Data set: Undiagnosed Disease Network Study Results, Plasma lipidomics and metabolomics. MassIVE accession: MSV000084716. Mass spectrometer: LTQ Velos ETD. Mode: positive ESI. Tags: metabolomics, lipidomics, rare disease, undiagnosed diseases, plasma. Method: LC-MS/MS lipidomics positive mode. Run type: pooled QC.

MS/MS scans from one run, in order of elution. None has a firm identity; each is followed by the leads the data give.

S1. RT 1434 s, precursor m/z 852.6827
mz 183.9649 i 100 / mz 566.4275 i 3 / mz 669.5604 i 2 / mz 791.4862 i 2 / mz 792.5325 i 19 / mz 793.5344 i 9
Ion C50H95NO7P+, likely [M+H]+ of C50H94NO7P; structure open. Likely class: Glycerophospholipids. A better scan would help confirm this. (p = 0.93).
Assigned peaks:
- 183.9649: C2H3NO7P+

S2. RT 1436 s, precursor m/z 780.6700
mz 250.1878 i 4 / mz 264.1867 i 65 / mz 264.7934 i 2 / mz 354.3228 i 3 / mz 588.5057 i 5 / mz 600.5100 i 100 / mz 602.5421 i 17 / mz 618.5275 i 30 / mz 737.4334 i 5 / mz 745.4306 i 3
The ion is C47H90NO7+. A better scan would help confirm this.

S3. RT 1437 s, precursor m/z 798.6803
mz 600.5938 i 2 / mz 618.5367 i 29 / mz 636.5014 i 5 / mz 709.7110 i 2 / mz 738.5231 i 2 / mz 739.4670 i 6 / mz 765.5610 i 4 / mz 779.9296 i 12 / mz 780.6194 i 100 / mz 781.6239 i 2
The ion is C47H92NO8+. A better scan would help confirm this.

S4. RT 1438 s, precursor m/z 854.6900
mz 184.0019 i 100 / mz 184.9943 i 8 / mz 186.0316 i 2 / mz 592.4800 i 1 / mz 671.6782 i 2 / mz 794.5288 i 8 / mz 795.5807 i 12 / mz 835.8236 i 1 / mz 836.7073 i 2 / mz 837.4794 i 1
Ion formula probably C50H95NO7P+. What was isolated is the M+2 isotope of that ion. (p = 0.50)

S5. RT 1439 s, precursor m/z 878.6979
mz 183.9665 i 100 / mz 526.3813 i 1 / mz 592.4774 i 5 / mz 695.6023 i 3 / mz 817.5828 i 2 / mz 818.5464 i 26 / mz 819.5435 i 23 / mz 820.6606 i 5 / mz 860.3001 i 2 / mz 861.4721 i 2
Ion formula probably C52H97NO7P+. A better scan would help confirm this. Some main peaks are unassigned, so the spectrum may be mixed.

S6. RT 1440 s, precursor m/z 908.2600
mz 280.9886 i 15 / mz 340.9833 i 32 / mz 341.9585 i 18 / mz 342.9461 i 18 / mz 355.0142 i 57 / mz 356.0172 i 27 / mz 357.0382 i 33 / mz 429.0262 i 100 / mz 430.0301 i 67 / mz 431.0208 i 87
Likely siloxane background ion. A better scan would help confirm this. (p = 0.93)

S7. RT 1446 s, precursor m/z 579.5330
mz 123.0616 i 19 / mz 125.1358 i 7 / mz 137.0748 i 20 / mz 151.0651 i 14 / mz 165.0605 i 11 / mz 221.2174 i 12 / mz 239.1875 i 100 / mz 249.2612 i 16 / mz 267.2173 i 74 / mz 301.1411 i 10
The ion is C37H71O4+. A better scan would help confirm this.

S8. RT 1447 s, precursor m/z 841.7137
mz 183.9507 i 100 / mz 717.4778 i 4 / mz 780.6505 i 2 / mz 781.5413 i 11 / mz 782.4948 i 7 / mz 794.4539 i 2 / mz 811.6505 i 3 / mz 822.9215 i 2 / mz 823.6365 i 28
Ion formula probably C49H98N2O6P+. A better scan would help confirm this. Some main peaks are unassigned, so the spectrum may be mixed.
